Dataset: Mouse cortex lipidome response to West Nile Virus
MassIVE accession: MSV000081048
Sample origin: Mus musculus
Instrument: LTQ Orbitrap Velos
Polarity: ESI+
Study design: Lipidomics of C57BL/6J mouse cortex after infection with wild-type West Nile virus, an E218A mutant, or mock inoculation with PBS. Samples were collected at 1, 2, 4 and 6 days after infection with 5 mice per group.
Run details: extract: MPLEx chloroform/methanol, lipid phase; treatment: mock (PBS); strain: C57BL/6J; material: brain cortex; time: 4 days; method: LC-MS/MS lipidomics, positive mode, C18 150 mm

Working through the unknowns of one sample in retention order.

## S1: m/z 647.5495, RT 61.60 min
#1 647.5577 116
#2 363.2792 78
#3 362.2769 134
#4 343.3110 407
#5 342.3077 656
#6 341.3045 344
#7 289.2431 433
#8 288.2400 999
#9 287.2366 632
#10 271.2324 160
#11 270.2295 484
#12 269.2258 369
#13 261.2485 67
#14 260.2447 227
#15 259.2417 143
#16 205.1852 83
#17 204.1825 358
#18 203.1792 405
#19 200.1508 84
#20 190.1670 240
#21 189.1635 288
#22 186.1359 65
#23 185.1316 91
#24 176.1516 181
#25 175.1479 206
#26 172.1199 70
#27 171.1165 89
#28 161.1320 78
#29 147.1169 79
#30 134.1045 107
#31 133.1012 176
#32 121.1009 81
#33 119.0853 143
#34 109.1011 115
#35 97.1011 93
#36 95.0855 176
Small ions: 171.1165 C13H15+, 161.1320 C12H17+, 147.1169 C11H15+, 133.1012 C10H13+, 121.1009 C9H13+, 119.0853 C9H11+, 109.1011 C8H13+, 97.1011 C7H13+, 95.0855 C7H11+.

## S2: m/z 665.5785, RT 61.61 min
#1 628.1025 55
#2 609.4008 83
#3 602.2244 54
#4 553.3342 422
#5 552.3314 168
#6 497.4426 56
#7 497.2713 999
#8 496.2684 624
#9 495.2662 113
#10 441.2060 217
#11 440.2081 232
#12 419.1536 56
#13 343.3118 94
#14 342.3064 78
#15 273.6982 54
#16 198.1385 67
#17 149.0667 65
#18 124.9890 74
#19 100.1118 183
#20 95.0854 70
Small ions: 100.1118 C6H14N+, 95.0854 C7H11+.

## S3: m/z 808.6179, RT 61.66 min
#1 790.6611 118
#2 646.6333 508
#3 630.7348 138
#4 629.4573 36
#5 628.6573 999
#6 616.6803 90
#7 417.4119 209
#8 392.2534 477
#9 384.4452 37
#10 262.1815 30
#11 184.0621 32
Composition C47H87NO7P+; not identified further. A better scan would help confirm this.

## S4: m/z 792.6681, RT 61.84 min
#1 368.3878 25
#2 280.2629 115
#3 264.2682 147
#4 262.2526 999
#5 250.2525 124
A weak lead: HexCer 42:2;O2, C48H91NO8, [M+H-H2O]+.
Peak formulas, by exact mass: 280.2629 C18H34NO+; 264.2682 C18H34N+; 262.2526 C18H32N+; 250.2525 C17H32N+

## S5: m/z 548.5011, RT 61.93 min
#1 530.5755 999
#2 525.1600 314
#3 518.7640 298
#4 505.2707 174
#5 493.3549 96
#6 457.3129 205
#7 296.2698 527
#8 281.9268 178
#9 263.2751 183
Ion formula probably C35H66NO3+. A better scan would help confirm this.

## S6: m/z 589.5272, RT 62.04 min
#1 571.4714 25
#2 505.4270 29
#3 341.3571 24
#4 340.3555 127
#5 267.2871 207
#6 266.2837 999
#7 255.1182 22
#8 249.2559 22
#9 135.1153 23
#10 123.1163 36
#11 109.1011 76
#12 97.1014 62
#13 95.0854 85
Ion formula probably C37H69N2O3+. Another ion of the same compound would help confirm this.
Peak formulas, by exact mass: 340.3555 C22H46NO+; 266.2837 C18H36N+; 109.1011 C8H13+; 97.1014 C7H13+; 95.0854 C7H11+

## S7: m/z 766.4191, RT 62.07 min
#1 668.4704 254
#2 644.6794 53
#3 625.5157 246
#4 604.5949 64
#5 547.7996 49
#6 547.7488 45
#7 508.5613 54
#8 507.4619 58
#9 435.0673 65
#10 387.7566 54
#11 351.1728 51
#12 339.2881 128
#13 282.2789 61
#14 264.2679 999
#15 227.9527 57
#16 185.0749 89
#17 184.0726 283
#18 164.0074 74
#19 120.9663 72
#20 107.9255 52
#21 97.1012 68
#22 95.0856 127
Small ions: 97.1012 C7H13+, 95.0856 C7H11+.

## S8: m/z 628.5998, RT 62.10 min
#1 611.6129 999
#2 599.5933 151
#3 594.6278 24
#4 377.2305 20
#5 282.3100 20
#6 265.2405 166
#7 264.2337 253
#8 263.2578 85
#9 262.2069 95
Composition C42H78NO2+; not identified further. A better scan would help confirm this. Much of the strong signal is not assigned to this ion.

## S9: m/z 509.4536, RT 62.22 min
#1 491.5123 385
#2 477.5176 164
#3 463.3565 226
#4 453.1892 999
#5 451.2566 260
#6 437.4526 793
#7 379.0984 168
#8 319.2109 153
Ion formula probably C32H61O4+. A better scan would help confirm this.

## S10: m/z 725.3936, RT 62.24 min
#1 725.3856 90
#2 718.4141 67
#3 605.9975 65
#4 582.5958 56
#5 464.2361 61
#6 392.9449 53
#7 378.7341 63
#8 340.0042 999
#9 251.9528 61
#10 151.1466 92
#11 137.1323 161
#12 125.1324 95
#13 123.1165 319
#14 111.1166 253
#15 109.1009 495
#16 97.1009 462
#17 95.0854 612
Small ions: 137.1323 C10H17+, 125.1324 C9H17+, 123.1165 C9H15+, 111.1166 C8H15+, 109.1009 C8H13+, 97.1009 C7H13+, 95.0854 C7H11+.

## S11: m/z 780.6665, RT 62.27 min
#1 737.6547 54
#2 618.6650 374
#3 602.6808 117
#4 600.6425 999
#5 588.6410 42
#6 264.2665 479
Likely formula C47H91NO8 ([M+H-H2O]+, ion C47H90NO7+). Class: Sphingolipids. A better scan would help confirm this.
Peak formulas, by exact mass: 600.6425 C42H82N+; 588.6410 C41H82N+

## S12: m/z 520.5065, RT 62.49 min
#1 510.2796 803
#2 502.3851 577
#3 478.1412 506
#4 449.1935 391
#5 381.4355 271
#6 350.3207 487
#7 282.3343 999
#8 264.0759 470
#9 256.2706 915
Composition C34H66NO2+; not identified further. A better scan would help confirm this.

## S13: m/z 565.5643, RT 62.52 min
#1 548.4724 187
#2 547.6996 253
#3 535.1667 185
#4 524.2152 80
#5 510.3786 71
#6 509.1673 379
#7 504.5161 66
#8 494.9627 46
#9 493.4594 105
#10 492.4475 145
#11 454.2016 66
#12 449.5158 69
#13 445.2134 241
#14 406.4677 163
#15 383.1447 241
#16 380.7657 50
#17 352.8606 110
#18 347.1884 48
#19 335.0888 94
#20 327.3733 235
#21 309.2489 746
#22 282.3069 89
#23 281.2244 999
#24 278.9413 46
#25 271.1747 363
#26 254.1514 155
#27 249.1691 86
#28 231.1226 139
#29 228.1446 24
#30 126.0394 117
Composition C36H73N2O2+; not identified further. A better scan would help confirm this.

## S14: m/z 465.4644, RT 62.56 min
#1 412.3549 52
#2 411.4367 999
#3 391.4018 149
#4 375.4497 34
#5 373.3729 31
Ion formula probably C31H61O2+. Another ion of the same compound would help confirm this.

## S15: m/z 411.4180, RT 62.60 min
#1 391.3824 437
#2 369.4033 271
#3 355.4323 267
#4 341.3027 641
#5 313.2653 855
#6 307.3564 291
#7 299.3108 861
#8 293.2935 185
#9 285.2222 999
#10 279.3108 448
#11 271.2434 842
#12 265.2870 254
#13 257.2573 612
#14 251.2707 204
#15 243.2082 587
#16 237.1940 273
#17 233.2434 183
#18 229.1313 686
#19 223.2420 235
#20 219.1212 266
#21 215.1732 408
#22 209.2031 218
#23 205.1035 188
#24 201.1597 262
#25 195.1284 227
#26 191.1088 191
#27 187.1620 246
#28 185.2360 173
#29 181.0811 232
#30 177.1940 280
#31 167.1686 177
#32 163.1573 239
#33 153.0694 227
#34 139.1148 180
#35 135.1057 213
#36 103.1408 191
Ion formula probably C27H55O2+. A better scan would help confirm this. Much of the strong signal is not assigned to this ion.

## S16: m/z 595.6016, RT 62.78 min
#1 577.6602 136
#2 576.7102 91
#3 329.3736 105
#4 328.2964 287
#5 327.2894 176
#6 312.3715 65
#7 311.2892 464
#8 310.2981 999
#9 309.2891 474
Ion formula probably C38H77N2O2+. What was isolated is the M+2 isotope of that ion.
